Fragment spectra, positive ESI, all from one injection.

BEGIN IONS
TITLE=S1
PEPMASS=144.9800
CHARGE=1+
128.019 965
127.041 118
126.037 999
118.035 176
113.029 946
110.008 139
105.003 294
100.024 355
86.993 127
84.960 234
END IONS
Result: Probably not a sample metabolite as such: magnesium adduct ion, MgC3H5O3S+. Confidence 0.56. Observed at 14 s.

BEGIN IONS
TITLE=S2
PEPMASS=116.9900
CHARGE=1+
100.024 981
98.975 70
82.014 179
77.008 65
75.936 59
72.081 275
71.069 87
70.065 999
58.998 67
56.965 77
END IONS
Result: Reads as inorganic or metal-containing ion. This scan alone may not settle the call. Confidence 0.78. Observed at 15 s.

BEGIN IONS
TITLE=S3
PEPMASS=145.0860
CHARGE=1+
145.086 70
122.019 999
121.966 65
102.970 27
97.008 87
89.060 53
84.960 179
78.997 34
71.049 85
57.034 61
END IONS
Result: Composition C7H13O3+; not identified further. Much of the strong signal is not assigned to this ion. Observed at 78 s.

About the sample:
Organism or sample type: Mus musculus
Mass spectrometer: Q Exactive
Study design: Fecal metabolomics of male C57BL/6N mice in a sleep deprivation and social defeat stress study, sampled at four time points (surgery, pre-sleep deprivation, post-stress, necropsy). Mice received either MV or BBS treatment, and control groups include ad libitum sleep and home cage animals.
Extract: methanol-water (1:1)
Material: stool
Time: surgery
Sleep: sleep deprivation
Method: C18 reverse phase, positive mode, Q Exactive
Strain: C57BL/6N
Latitude and longitude as deposited: 42.06 N, 87.67 W
Treatment: BBS (control)
Dataset: ONR Primary - Stool
